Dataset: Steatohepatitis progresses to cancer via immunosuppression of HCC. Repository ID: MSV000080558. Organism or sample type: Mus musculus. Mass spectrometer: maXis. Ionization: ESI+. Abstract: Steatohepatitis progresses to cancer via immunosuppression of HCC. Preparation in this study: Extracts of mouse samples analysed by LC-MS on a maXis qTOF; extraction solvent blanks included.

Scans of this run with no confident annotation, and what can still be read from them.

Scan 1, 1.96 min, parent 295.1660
m/z: 84.080 rel: 74 ann: C5H10N+
m/z: 86.095 rel: 198 ann: C5H12N+
m/z: 110.072 rel: 65
m/z: 114.068 rel: 55
m/z: 116.070 rel: 83 ann: C5H10NO2+
m/z: 120.078 rel: 75
m/z: 129.100 rel: 78
m/z: 132.081 rel: 56 ann: C9H10N+
m/z: 136.067 rel: 86
m/z: 136.077 rel: 122 ann: C8H10NO+
m/z: 157.143 rel: 52
m/z: 159.088 rel: 56
m/z: 176.076 rel: 54
m/z: 182.080 rel: 74 ann: C9H12NO3+
m/z: 191.117 rel: 73 ann: C11H15N2O+
m/z: 195.113 rel: 169 ann: C10H15N2O2+
m/z: 208.062 rel: 57 ann: C10H10NO4+ (C5H13N lost)
m/z: 213.072 rel: 53
m/z: 273.124 rel: 61
m/z: 293.115 rel: 59
m/z: 293.151 rel: 66
m/z: 295.167 rel: 999 ann: C15H23N2O4+ (precursor)
Annotation: Tentatively H-Leu-Tyr-OH, CC(C)CC(N)C(=O)NC(Cc1ccc(O)cc1)C(=O)O or a related isomer (C15H22N2O4, [M+H]+). Class: Carboxylic acids and derivatives. This scan alone may not settle the call. Estimated probability 0.61.
Possible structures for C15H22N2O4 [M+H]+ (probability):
H-Leu-Tyr-OH, CC(C)CC(N)C(=O)NC(Cc1ccc(O)cc1)C(=O)O 35%
Ile-Tyr, CCC(C)C(N)C(=O)NC(Cc1ccc(O)cc1)C(=O)O 4%
H-Tyr-Leu-OH, CC(C)CC(NC(=O)C(N)Cc1ccc(O)cc1)C(=O)O 3%
none of these 58%

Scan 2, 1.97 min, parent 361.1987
m/z: 84.080 rel: 71 ann: C5H10N+
m/z: 86.095 rel: 387 ann: C5H12N+
m/z: 116.072 rel: 111 ann: C5H10NO2+
m/z: 164.112 rel: 67
m/z: 166.065 rel: 75 ann: C12H8N+
m/z: 166.086 rel: 76 ann: C9H12NO2+
m/z: 182.119 rel: 72 ann: C10H16NO2+
m/z: 186.113 rel: 68 ann: C9H16NO3+
m/z: 199.180 rel: 70 ann: C11H23N2O+
m/z: 200.129 rel: 999 ann: C10H18NO3+
m/z: 201.132 rel: 87
m/z: 203.101 rel: 67 ann: C8H15N2O4+
m/z: 218.139 rel: 123 ann: C10H20NO4+
m/z: 227.176 rel: 271 ann: C12H23N2O2+
m/z: 231.099 rel: 276 ann: C9H15N2O5+
m/z: 307.166 rel: 211 ann: C16H23N2O4+ (3 H2O lost)
m/z: 309.186 rel: 150
m/z: 325.178 rel: 292 ann: C16H25N2O5+ (2 H2O lost)
m/z: 327.191 rel: 91
m/z: 343.186 rel: 178 ann: C16H27N2O6+ (H2O lost)
m/z: 359.205 rel: 122
m/z: 361.195 rel: 340 ann: C16H29N2O7+ (precursor)
Annotation: Ion formula probably C16H29N2O7+. This scan alone may not settle the call. Estimated probability 0.67.

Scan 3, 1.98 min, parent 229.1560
m/z: 86.096 rel: 241 ann: C5H12N+
m/z: 116.070 rel: 592 ann: C5H10NO2+
m/z: 117.071 rel: 28
m/z: 118.085 rel: 27 ann: C5H12NO2+
m/z: 121.064 rel: 41 ann: C8H9O+
m/z: 132.098 rel: 50
m/z: 141.105 rel: 28
m/z: 147.112 rel: 38 ann: C6H15N2O2+ (C5H6O lost)
m/z: 162.104 rel: 27
m/z: 163.084 rel: 28
m/z: 168.137 rel: 38 ann: C10H18NO+ (CH3NO2 lost)
m/z: 173.130 rel: 43 ann: C8H17N2O2+ (C3H4O lost)
m/z: 175.104 rel: 27
m/z: 183.091 rel: 55
m/z: 194.090 rel: 35
m/z: 203.046 rel: 27
m/z: 207.099 rel: 28
m/z: 210.075 rel: 35
m/z: 211.111 rel: 74
m/z: 214.152 rel: 58
m/z: 222.008 rel: 29
m/z: 229.155 rel: 999 ann: C11H21N2O3+ (precursor)
Annotation: C11H21N2O3+; most likely C11H20N2O3 as [M+H]+. No structure assigned. Class: Carboxylic acids and derivatives. Estimated probability 0.81.
Possible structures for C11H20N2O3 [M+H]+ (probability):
H-Ile-Pro-OH, CCC(C)C(N)C(=O)N1CCCC1C(=O)O 14%
Leucylproline, CC(C)CC(N)C(=O)N1CCCC1C(=O)O 8%
none of these 78%

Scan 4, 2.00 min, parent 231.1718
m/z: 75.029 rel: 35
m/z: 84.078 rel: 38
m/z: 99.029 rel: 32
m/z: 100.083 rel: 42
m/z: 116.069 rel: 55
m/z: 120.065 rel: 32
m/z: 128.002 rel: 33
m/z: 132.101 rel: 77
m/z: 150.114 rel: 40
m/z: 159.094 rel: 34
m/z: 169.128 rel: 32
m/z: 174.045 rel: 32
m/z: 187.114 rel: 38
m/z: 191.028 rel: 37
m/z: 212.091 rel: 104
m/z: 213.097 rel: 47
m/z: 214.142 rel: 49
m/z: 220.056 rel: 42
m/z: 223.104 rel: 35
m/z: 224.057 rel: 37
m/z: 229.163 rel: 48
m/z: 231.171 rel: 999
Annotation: Ion formula C11H23N2O3+; adduct and structure open. This scan alone may not settle the call.

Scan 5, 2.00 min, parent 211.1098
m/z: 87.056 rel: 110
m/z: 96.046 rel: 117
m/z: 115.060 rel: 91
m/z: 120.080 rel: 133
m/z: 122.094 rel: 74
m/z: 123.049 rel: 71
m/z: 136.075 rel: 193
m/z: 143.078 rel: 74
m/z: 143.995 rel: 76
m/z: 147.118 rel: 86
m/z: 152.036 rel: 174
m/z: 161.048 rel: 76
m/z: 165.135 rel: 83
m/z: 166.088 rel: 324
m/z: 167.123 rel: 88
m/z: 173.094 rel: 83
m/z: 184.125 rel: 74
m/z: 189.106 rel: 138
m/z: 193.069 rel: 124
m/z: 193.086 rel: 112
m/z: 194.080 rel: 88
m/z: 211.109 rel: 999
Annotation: Ion formula C10H15N2O3+; adduct and structure open. This scan alone may not settle the call.

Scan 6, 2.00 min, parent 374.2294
m/z: 86.095 rel: 641 ann: C5H12N+
m/z: 129.103 rel: 264 ann: C6H13N2O+
m/z: 136.062 rel: 185 ann: C4H10NO4+
m/z: 145.027 rel: 196
m/z: 147.117 rel: 271 ann: C11H15+
m/z: 148.059 rel: 192 ann: C5H10NO4+
m/z: 157.100 rel: 189 ann: C12H13+
m/z: 188.066 rel: 509 ann: C6H10N3O4+
m/z: 199.182 rel: 550 ann: C11H23N2O+
m/z: 207.067 rel: 185
m/z: 214.138 rel: 215
m/z: 227.176 rel: 999 ann: C12H23N2O2+
m/z: 256.121 rel: 192
m/z: 260.162 rel: 366
m/z: 261.145 rel: 411 ann: C11H21N2O5+
m/z: 269.144 rel: 185
m/z: 355.201 rel: 377
m/z: 358.138 rel: 211
m/z: 372.131 rel: 396
m/z: 372.207 rel: 449
m/z: 372.684 rel: 204
m/z: 374.227 rel: 822 ann: C17H32N3O6+ (precursor)
Annotation: Ion formula probably C17H32N3O6+. This scan alone may not settle the call. Estimated probability 0.67.
Possible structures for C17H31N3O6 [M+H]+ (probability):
Leu-Leu-Glu, CC(C)CC(N)C(=O)NC(CC(C)C)C(=O)NC(CCC(=O)O)C(=O)O 13%
Ile-Leu-Glu, CCC(C)C(N)C(=O)NC(CC(C)C)C(=O)NC(CCC(=O)O)C(=O)O 3%
none of these 84%

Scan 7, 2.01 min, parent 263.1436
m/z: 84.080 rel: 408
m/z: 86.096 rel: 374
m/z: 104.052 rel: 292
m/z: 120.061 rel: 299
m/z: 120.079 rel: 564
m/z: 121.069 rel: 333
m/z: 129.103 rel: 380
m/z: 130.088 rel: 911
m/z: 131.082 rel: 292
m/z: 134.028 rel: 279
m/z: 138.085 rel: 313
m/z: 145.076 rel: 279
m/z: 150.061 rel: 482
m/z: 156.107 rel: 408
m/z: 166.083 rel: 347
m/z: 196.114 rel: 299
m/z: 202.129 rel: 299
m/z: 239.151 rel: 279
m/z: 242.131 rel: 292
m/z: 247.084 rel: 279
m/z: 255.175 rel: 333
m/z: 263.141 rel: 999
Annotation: Ion formula C11H23N2O3S+; adduct and structure open. This scan alone may not settle the call.

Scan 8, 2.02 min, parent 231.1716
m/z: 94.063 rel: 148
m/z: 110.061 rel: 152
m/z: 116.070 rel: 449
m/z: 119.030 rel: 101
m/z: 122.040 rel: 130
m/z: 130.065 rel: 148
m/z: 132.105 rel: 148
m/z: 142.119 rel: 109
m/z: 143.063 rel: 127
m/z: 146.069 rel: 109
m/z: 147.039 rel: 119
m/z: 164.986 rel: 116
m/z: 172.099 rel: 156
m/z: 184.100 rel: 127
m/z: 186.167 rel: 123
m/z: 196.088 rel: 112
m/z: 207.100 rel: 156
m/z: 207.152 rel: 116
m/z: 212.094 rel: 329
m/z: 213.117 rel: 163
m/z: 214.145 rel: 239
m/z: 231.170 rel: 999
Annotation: Ion formula C11H23N2O3+; adduct and structure open. This scan alone may not settle the call.

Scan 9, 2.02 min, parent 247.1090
m/z: 114.068 rel: 102
m/z: 130.069 rel: 192
m/z: 143.072 rel: 137
m/z: 146.059 rel: 140 ann: C9H8NO+
m/z: 155.071 rel: 87 ann: C8H11O3+ (C5H4N2 lost)
m/z: 156.082 rel: 999 ann: C11H10N+ (C2H5NO3 lost)
m/z: 157.081 rel: 137
m/z: 170.067 rel: 100
m/z: 174.088 rel: 205
m/z: 184.075 rel: 147 ann: C12H10NO+ (CH5NO2 lost)
m/z: 186.080 rel: 140
m/z: 188.074 rel: 180
m/z: 192.131 rel: 92
m/z: 197.096 rel: 87
m/z: 202.087 rel: 210 ann: C12H12NO2+ (CH3NO lost)
m/z: 219.109 rel: 137
m/z: 223.161 rel: 87
m/z: 229.065 rel: 122
m/z: 229.094 rel: 115
m/z: 230.050 rel: 112
m/z: 230.083 rel: 242 ann: C13H12NO3+ (NH3 lost)
m/z: 247.110 rel: 909 ann: C13H15N2O3+ (precursor)
Annotation: Ion formula probably C13H15N2O3+. Estimated probability 0.80.

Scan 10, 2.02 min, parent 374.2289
m/z: 84.082 rel: 169 ann: C5H10N+
m/z: 86.095 rel: 743 ann: C5H12N+
m/z: 116.069 rel: 108 ann: C5H10NO2+
m/z: 120.067 rel: 161 ann: C4H10NO3+
m/z: 139.042 rel: 188
m/z: 154.061 rel: 127 ann: C6H8N3O2+
m/z: 154.125 rel: 138
m/z: 171.092 rel: 106 ann: C11H11N2+
m/z: 188.072 rel: 324 ann: C11H10NO2+
m/z: 199.182 rel: 705 ann: C11H23N2O+
m/z: 201.120 rel: 161
m/z: 205.106 rel: 135
m/z: 207.061 rel: 138 ann: C6H11N2O6+
m/z: 215.084 rel: 116
m/z: 227.177 rel: 999 ann: C12H23N2O2+
m/z: 228.181 rel: 110
m/z: 261.145 rel: 290 ann: C11H21N2O5+
m/z: 314.155 rel: 112
m/z: 372.120 rel: 108
m/z: 372.186 rel: 125
m/z: 372.228 rel: 188
m/z: 374.229 rel: 370 ann: C17H32N3O6+ (precursor)
Annotation: Ion formula probably C17H32N3O6+. This scan alone may not settle the call. Estimated probability 0.69.
Possible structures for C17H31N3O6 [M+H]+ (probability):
Leu-Leu-Glu, CC(C)CC(N)C(=O)NC(CC(C)C)C(=O)NC(CCC(=O)O)C(=O)O 13%
Ile-Leu-Glu, CCC(C)C(N)C(=O)NC(CC(C)C)C(=O)NC(CCC(=O)O)C(=O)O 3%
none of these 84%

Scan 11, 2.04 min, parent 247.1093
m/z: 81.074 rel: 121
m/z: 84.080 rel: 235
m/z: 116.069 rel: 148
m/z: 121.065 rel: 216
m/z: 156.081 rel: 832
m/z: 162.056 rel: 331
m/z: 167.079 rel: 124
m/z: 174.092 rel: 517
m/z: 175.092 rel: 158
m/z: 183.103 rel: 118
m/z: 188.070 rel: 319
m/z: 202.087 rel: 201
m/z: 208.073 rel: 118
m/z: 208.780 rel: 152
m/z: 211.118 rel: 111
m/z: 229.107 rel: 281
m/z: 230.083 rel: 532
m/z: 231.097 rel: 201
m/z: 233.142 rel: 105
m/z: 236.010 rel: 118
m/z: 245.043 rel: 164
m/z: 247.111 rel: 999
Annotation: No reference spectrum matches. Ranked ion formulas (unconfirmed): C13H15N2O3+ (59% of fragment height). Top candidate: [M+H]+ of C13H14N2O3. If C13H15N2O3+: peaks explained: 230.083 C13H12NO3+, 202.087 C12H12NO2+, 188.070 C11H10NO2+, 174.092 C11H12NO+, 162.056 C9H8NO2+, 156.081 C11H10N+, 121.065 C8H9O+, 116.069 C5H10NO2+, 84.080 C5H10N+. Precursor loses NH3 to 230.083, CH3NO to 202.087.

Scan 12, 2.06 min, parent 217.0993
m/z: 110.013 rel: 52
m/z: 113.063 rel: 42
m/z: 139.109 rel: 67
m/z: 140.047 rel: 40
m/z: 143.074 rel: 63
m/z: 144.046 rel: 47 ann: C9H6NO+ (C3H7NO lost)
m/z: 144.082 rel: 999 ann: C10H10N+ (C2H3NO2 lost)
m/z: 145.084 rel: 39
m/z: 146.057 rel: 40
m/z: 148.093 rel: 36
m/z: 154.095 rel: 53
m/z: 158.120 rel: 64
m/z: 165.093 rel: 54
m/z: 170.060 rel: 63 ann: C11H8NO+ (CH5NO lost)
m/z: 171.096 rel: 42
m/z: 173.107 rel: 47 ann: C11H13N2+ (CO2 lost)
m/z: 180.101 rel: 39
m/z: 188.070 rel: 59 ann: C11H10NO2+ (CH3N lost)
m/z: 195.096 rel: 47
m/z: 199.106 rel: 39
m/z: 201.147 rel: 36
m/z: 217.098 rel: 799 ann: C12H13N2O2+ (precursor)
Annotation: Ion formula probably C12H13N2O2+. Estimated probability 0.68.

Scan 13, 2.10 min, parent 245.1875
m/z: 86.096 rel: 999 ann: C5H12N+
m/z: 87.099 rel: 48
m/z: 132.100 rel: 129
m/z: 135.019 rel: 25
m/z: 136.073 rel: 44
m/z: 144.070 rel: 30
m/z: 144.105 rel: 34
m/z: 162.056 rel: 194
m/z: 163.057 rel: 30
m/z: 174.021 rel: 25
m/z: 175.955 rel: 25
m/z: 187.088 rel: 33
m/z: 192.037 rel: 28
m/z: 193.112 rel: 24
m/z: 199.173 rel: 27
m/z: 220.034 rel: 30
m/z: 226.113 rel: 35
m/z: 227.176 rel: 61 ann: C12H23N2O2+ (H2O lost)
m/z: 229.126 rel: 25
m/z: 236.042 rel: 379
m/z: 236.170 rel: 25
m/z: 245.187 rel: 564 ann: C12H25N2O3+ (precursor)
Annotation: C12H25N2O3+; most likely C12H24N2O3 as [M+H]+. No structure assigned. Class: Carboxylic acids and derivatives. Estimated probability 0.86.
Possible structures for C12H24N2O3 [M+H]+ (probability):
Leucylleucine, CC(C)CC(N)C(=O)NC(CC(C)C)C(=O)O 8%
H-Leu-Ile-OH, CCC(C)C(NC(=O)C(N)CC(C)C)C(=O)O 5%
none of these 87%

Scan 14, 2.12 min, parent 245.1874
m/z: 86.095 rel: 999 ann: C5H12N+
m/z: 87.097 rel: 28
m/z: 114.065 rel: 32
m/z: 132.079 rel: 36
m/z: 132.103 rel: 28
m/z: 162.035 rel: 31
m/z: 162.058 rel: 220
m/z: 163.056 rel: 28
m/z: 173.111 rel: 31
m/z: 190.046 rel: 77
m/z: 192.031 rel: 52
m/z: 193.040 rel: 28
m/z: 195.067 rel: 26
m/z: 199.183 rel: 44
m/z: 202.020 rel: 41
m/z: 205.096 rel: 33
m/z: 226.154 rel: 38
m/z: 227.032 rel: 56
m/z: 235.077 rel: 29
m/z: 236.043 rel: 178
m/z: 238.041 rel: 44
m/z: 245.186 rel: 707 ann: C12H25N2O3+ (precursor)
Annotation: C12H25N2O3+; most likely C12H24N2O3 as [M+H]+. No structure assigned. Class: Carboxylic acids and derivatives. Estimated probability 0.82.

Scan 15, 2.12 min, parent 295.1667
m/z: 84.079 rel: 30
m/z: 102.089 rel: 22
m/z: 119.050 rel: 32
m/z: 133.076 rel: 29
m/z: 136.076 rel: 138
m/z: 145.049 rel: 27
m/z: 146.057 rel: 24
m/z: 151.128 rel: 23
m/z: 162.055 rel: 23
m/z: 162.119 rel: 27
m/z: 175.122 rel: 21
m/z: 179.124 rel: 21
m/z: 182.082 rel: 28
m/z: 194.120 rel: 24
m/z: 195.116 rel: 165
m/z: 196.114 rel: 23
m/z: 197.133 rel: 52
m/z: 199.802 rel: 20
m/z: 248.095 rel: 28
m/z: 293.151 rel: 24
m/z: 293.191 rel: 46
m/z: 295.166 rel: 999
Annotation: Ion formula C15H23N2O4+; adduct and structure open. This scan alone may not settle the call.

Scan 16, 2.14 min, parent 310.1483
m/z: 86.097 rel: 30 ann: C5H12N+
m/z: 100.022 rel: 55 ann: C4H6NS+
m/z: 120.082 rel: 23 ann: C8H10N+
m/z: 129.102 rel: 35
m/z: 146.027 rel: 505 ann: C5H8NO2S+
m/z: 147.030 rel: 24
m/z: 152.072 rel: 25 ann: C8H10NO2+
m/z: 160.112 rel: 21 ann: C11H14N+
m/z: 168.109 rel: 20
m/z: 177.058 rel: 24 ann: C7H13O3S+
m/z: 206.100 rel: 25 ann: C12H16NS+
m/z: 207.257 rel: 21
m/z: 208.030 rel: 31
m/z: 220.069 rel: 22
m/z: 221.041 rel: 24
m/z: 244.140 rel: 20
m/z: 264.134 rel: 20
m/z: 292.171 rel: 20
m/z: 308.138 rel: 20
m/z: 308.162 rel: 37
m/z: 308.193 rel: 26
m/z: 310.148 rel: 999 ann: C16H24NO3S+ (precursor)
Annotation: C16H24NO3S+; most likely C16H23NO3S as [M+H]+. No structure assigned. This scan alone may not settle the call. Estimated probability 0.70.

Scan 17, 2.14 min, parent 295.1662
m/z: 86.096 rel: 88 ann: C5H12N+
m/z: 95.058 rel: 43
m/z: 116.072 rel: 82 ann: C5H10NO2+
m/z: 120.076 rel: 63
m/z: 129.099 rel: 45
m/z: 133.078 rel: 89
m/z: 136.076 rel: 390 ann: C8H10NO+
m/z: 162.053 rel: 48
m/z: 182.079 rel: 54
m/z: 189.139 rel: 42 ann: C12H17N2+
m/z: 195.114 rel: 132 ann: C10H15N2O2+
m/z: 197.131 rel: 65
m/z: 201.124 rel: 49 ann: C9H17N2O3+ (C6H6O lost)
m/z: 202.092 rel: 50
m/z: 232.113 rel: 47
m/z: 248.105 rel: 64
m/z: 249.164 rel: 66
m/z: 251.154 rel: 42
m/z: 276.126 rel: 55
m/z: 293.152 rel: 115
m/z: 293.189 rel: 57
m/z: 295.166 rel: 999 ann: C15H23N2O4+ (precursor)
Annotation: Ion formula probably C15H23N2O4+. Estimated probability 0.57.

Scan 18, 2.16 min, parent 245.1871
m/z: 86.096 rel: 999 ann: C5H12N+
m/z: 114.067 rel: 93
m/z: 120.081 rel: 139 ann: C8H10N+
m/z: 122.057 rel: 83
m/z: 122.074 rel: 112
m/z: 126.051 rel: 101
m/z: 129.086 rel: 93
m/z: 130.068 rel: 115
m/z: 132.101 rel: 226 ann: C6H14NO2+
m/z: 139.075 rel: 99
m/z: 162.053 rel: 91
m/z: 169.087 rel: 80
m/z: 186.154 rel: 104
m/z: 198.135 rel: 85
m/z: 199.177 rel: 120
m/z: 210.046 rel: 99
m/z: 210.149 rel: 155 ann: C12H20NO2+ (H2O + NH3 lost)
m/z: 213.120 rel: 83
m/z: 218.971 rel: 93
m/z: 226.130 rel: 133
m/z: 228.154 rel: 123
m/z: 245.187 rel: 994 ann: C12H25N2O3+ (precursor)
Annotation: C12H25N2O3+; most likely C12H24N2O3 as [M+H]+. No structure assigned. Class: Carboxylic acids and derivatives. Estimated probability 0.86.
Possible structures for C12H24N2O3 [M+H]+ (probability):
Leucylleucine, CC(C)CC(N)C(=O)NC(CC(C)C)C(=O)O 10%
H-Leu-Ile-OH, CCC(C)C(NC(=O)C(N)CC(C)C)C(=O)O 5%
none of these 85%

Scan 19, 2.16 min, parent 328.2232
m/z: 84.080 rel: 177 ann: C5H10N+
m/z: 86.095 rel: 390 ann: C5H12N+
m/z: 116.071 rel: 999 ann: C5H10NO2+
m/z: 117.076 rel: 84
m/z: 118.084 rel: 77
m/z: 120.080 rel: 377 ann: C8H10N+
m/z: 129.100 rel: 82
m/z: 138.051 rel: 75
m/z: 183.116 rel: 72 ann: C14H15+
m/z: 185.165 rel: 428 ann: C10H21N2O+
m/z: 187.142 rel: 131
m/z: 196.129 rel: 85 ann: C6H18N3O4+
m/z: 210.112 rel: 341 ann: C11H16NO3+
m/z: 213.163 rel: 789
m/z: 214.164 rel: 74
m/z: 215.143 rel: 88 ann: C15H19O+
m/z: 224.104 rel: 79
m/z: 229.158 rel: 98
m/z: 247.244 rel: 74
m/z: 298.138 rel: 84
m/z: 326.128 rel: 87
m/z: 326.166 rel: 169
Annotation: C16H30N3O4+; most likely C16H29N3O4 as [M+H]+. No structure assigned. Class: Carboxylic acids and derivatives. Estimated probability 0.81.
Possible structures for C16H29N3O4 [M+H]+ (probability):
Leu-Val-Pro, CC(C)CC(N)C(=O)NC(C(=O)N1CCCC1C(=O)O)C(C)C 15%
Ile-Val-Pro, CCC(C)C(N)C(=O)NC(C(=O)N1CCCC1C(=O)O)C(C)C 13%
Val-Leu-Pro, CC(C)CC(NC(=O)C(N)C(C)C)C(=O)N1CCCC1C(=O)O 11%
Val-Ile-Pro, CCC(C)C(NC(=O)C(N)C(C)C)C(=O)N1CCCC1C(=O)O 8%
none of these 53%

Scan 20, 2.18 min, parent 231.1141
m/z: 98.061 rel: 79 ann: C5H8NO+
m/z: 111.066 rel: 76
m/z: 131.069 rel: 76
m/z: 143.075 rel: 123
m/z: 144.083 rel: 227 ann: C10H10N+ (C3H5NO2 lost)
m/z: 152.985 rel: 76
m/z: 154.069 rel: 106
m/z: 158.097 rel: 913 ann: C11H12N+ (C2H3NO2 lost)
m/z: 159.100 rel: 225
m/z: 168.082 rel: 84 ann: C12H10N+ (CH5NO2 lost)
m/z: 184.098 rel: 84
m/z: 185.099 rel: 91
m/z: 186.087 rel: 91
m/z: 186.154 rel: 106
m/z: 188.068 rel: 163
m/z: 191.026 rel: 81
m/z: 199.144 rel: 76
m/z: 207.020 rel: 96
m/z: 208.074 rel: 96
m/z: 214.088 rel: 471 ann: C13H12NO2+ (NH3 lost)
m/z: 214.204 rel: 84
m/z: 231.113 rel: 999 ann: C13H15N2O2+ (precursor)
Annotation: Tentatively Tetrahydroharman-3-carboxylic acid, CC1NC(C(=O)O)Cc2c1[nH]c1ccccc21 or a related isomer (C13H14N2O2, [M+H]+). Estimated probability 0.58.
Possible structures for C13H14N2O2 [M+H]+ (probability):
Tetrahydroharman-3-carboxylic acid, CC1NC(C(=O)O)Cc2c1[nH]c1ccccc21 43%
none of these 57%

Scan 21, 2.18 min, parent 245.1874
m/z: 84.080 rel: 88 ann: C5H10N+
m/z: 86.057 rel: 47
m/z: 86.095 rel: 612 ann: C5H12N+
m/z: 118.065 rel: 53 ann: C8H8N+
m/z: 132.100 rel: 72
m/z: 143.122 rel: 53
m/z: 155.082 rel: 57
m/z: 158.095 rel: 53
m/z: 162.097 rel: 55
m/z: 174.122 rel: 63
m/z: 187.063 rel: 50
m/z: 199.179 rel: 79
m/z: 200.170 rel: 53
m/z: 201.100 rel: 50
m/z: 223.133 rel: 52
m/z: 228.158 rel: 56 ann: C12H22NO3+ (NH3 lost)
m/z: 228.184 rel: 49
m/z: 233.066 rel: 72
m/z: 238.165 rel: 49
m/z: 243.117 rel: 56
m/z: 243.158 rel: 59
m/z: 245.186 rel: 999 ann: C12H25N2O3+ (precursor)
Annotation: Ion formula probably C12H25N2O3+. Class: Carboxylic acids and derivatives. Estimated probability 0.86.
Possible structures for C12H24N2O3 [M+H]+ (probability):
Leucylleucine, CC(C)CC(N)C(=O)NC(CC(C)C)C(=O)O 10%
H-Leu-Ile-OH, CCC(C)C(NC(=O)C(N)CC(C)C)C(=O)O 7%
none of these 83%

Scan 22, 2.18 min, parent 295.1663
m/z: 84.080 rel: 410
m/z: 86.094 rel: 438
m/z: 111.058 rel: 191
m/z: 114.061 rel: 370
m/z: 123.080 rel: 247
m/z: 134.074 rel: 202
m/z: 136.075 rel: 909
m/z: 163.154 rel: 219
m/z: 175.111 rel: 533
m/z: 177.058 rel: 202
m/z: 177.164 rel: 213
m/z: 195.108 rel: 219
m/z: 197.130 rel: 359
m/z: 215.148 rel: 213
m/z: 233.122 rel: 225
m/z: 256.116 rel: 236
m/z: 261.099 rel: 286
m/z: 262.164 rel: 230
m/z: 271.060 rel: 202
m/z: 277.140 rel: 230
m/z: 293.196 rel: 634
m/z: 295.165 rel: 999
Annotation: Ion formula C15H23N2O4+; adduct and structure open. This scan alone may not settle the call.
